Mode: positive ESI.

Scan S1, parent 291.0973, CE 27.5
moz 130.0651, relInt 100, ion C9H8N+;
moz 132.0806, relInt 39, ion C9H10N+;
moz 146.0599, relInt 20, ion C9H8NO+;
moz 159.0915, relInt 87, ion C10H11N2+;
moz 170.0598, relInt 31, ion C11H8NO+;
moz 184.0755, relInt 14, ion C12H10NO+;
moz 185.0707, relInt 43, ion C11H9N2O+;
moz 188.0703, relInt 36, ion C11H10NO2+;
moz 227.0811, relInt 45, ion C13H11N2O2+ (CH2O2 + H2O lost);
moz 245.0918, relInt 72, ion C13H13N2O3+ (CH2O2 lost)
What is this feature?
Tentatively Malonyltryptophan, O=C(O)CC(=O)NC(Cc1c[nH]c2ccccc12)C(=O)O (C14H14N2O5, [M+H]+). Class: Carboxylic acids and derivatives.
Possible structures for C14H14N2O5 [M+H]+ (probability): Malonyltryptophan, O=C(O)CC(=O)NC(Cc1c[nH]c2ccccc12)C(=O)O: 0.68; other: 0.32

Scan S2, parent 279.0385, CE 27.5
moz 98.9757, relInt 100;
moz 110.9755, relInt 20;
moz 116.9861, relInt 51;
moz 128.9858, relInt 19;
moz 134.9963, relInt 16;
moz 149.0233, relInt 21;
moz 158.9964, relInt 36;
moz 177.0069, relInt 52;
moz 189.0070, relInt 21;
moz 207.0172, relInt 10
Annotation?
Likely calcium adduct ion: CaC8H15O8+.

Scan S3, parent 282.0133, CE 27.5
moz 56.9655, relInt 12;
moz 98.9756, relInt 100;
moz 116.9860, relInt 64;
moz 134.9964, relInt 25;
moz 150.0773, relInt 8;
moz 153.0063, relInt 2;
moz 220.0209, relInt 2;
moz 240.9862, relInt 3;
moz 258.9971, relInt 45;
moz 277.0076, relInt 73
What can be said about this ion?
Likely calcium adduct ion: CaC6H12NO9+.

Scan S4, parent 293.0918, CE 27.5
moz 81.0705, relInt 12;
moz 95.0860, relInt 10;
moz 107.0859, relInt 10;
moz 235.0625, relInt 21, ion C15H9NO2+•;
moz 251.0574, relInt 11, ion C15H9NO3+•;
moz 252.0652, relInt 19, ion C15H10NO3+ (C2H3N lost);
moz 261.0656, relInt 100, ion C16H9N2O2+ (CH4O lost);
moz 262.0723, relInt 11;
moz 277.0605, relInt 21, ion C16H9N2O3+ (CH4 lost);
moz 293.0915, relInt 55, ion C17H13N2O3+ (precursor)
Annotation?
Tentatively COc1cc(C=C(C#N)c2nc3ccccc3o2)ccc1O (C17H12N2O3, [M+H]+).
Possible structures for C17H12N2O3 [M+H]+ (probability): COc1cc(C=C(C#N)c2nc3ccccc3o2)ccc1O: 0.65; other: 0.35

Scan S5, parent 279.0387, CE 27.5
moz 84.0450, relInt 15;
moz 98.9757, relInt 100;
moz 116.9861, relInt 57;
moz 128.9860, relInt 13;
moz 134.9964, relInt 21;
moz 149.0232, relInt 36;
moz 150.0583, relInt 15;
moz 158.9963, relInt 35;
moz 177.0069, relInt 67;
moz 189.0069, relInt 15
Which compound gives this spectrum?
Likely calcium adduct ion: CaC8H15O8+.

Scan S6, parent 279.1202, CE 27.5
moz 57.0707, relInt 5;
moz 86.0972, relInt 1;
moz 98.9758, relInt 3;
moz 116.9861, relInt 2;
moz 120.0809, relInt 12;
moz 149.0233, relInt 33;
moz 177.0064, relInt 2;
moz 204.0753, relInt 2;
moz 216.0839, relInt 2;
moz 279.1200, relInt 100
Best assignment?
By mass alone: 120.0809 C8H10N+, 57.0707 C4H9+.

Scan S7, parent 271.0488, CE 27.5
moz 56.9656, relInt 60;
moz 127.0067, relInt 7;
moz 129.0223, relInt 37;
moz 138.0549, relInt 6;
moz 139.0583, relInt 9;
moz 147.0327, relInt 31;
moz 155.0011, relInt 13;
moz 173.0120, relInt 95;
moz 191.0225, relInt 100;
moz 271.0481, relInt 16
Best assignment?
Reads as metal adduct ion.

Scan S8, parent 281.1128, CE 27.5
moz 79.0548, relInt 31, ion C6H7+;
moz 81.0704, relInt 27, ion C6H9+;
moz 86.0969, relInt 25, ion C5H12N+;
moz 93.0703, relInt 24, ion C7H9+;
moz 131.0491, relInt 29, ion C9H7O+;
moz 137.0594, relInt 29, ion C8H9O2+;
moz 186.0549, relInt 28, ion C11H8NO2+ (C2H9NO3 lost);
moz 218.0809, relInt 73, ion C12H12NO3+ (CH5NO2 lost);
moz 236.0702, relInt 37;
moz 246.0758, relInt 100, ion C13H12NO4+ (H2O + NH3 lost)
What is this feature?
Tentative composition C13H17N2O5+.

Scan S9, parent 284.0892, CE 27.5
moz 67.0549, relInt 2, ion C5H7+;
moz 69.0705, relInt 3, ion C5H9+;
moz 79.0547, relInt 2, ion C6H7+;
moz 81.0704, relInt 3, ion C6H9+;
moz 93.0703, relInt 2, ion C7H9+;
moz 98.9758, relInt 2;
moz 221.0590, relInt 2;
moz 253.0851, relInt 2;
moz 279.0062, relInt 2;
moz 284.0889, relInt 100, ion C14H15NNaO4+ (precursor)
Which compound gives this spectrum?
Tentative composition C14H15NNaO4+.

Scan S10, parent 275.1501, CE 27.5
moz 70.0658, relInt 100, ion C4H8N+;
moz 112.0872, relInt 38, ion C5H10N3+;
moz 119.0492, relInt 2;
moz 147.0439, relInt 6, ion C9H7O2+;
moz 275.1499, relInt 8, ion C14H19N4O2+ (precursor)
What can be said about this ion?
C14H19N4O2+; most likely C14H18N4O2 as [M+H]+. No structure assigned.

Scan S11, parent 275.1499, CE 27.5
moz 70.0658, relInt 100, ion C4H8N+;
moz 71.0690, relInt 1;
moz 112.0871, relInt 34, ion C5H10N3+;
moz 119.0493, relInt 2;
moz 147.0438, relInt 6, ion C9H7O2+;
moz 275.1498, relInt 9, ion C14H19N4O2+ (precursor)
What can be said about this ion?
C14H19N4O2+; most likely C14H18N4O2 as [M+H]+. No structure assigned.

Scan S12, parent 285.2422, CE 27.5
moz 55.0551, relInt 70, ion C4H7+;
moz 67.0549, relInt 62, ion C5H7+;
moz 69.0706, relInt 100, ion C5H9+;
moz 81.0705, relInt 99, ion C6H9+;
moz 83.0860, relInt 63, ion C6H11+;
moz 95.0859, relInt 88, ion C7H11+;
moz 97.1017, relInt 42, ion C7H13+;
moz 109.1014, relInt 45, ion C8H13+;
moz 135.1169, relInt 40, ion C10H15+;
moz 217.1948, relInt 49, ion C16H25+ (CH8O3 lost)
Best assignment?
The ion is C17H33O3+. Class: Fatty Acyls.

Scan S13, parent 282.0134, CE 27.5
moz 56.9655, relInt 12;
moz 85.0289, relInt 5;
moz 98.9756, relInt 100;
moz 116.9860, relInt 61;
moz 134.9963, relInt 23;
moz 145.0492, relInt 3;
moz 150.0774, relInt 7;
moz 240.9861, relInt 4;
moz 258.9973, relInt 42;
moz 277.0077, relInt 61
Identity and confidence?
Likely calcium adduct ion: CaC6H12NO9+.

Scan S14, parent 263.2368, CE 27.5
moz 67.0550, relInt 84, ion C5H7+;
moz 69.0706, relInt 22, ion C5H9+;
moz 79.0549, relInt 25, ion C6H7+;
moz 81.0705, relInt 100, ion C6H9+;
moz 91.0547, relInt 20, ion C7H7+;
moz 93.0703, relInt 25, ion C7H9+;
moz 95.0859, relInt 88, ion C7H11+;
moz 109.1014, relInt 43, ion C8H13+;
moz 245.2263, relInt 35, ion C18H29+ (H2O lost);
moz 263.2368, relInt 62, ion C18H31O+ (precursor)
Identity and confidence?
The ion is C18H31O+. Class: Fatty Acyls.

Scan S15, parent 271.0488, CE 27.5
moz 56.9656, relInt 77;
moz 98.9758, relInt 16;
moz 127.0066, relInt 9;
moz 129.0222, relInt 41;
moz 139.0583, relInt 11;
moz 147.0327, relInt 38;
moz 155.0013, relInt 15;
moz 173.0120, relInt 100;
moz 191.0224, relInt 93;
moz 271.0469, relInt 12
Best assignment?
Reads as metal adduct ion.

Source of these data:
Source given for the study: Clematis chinensis
MS platform: Q Exactive
Dataset: Reference metabolome of Clematis chinensis, several tissues, redundant spectra removed
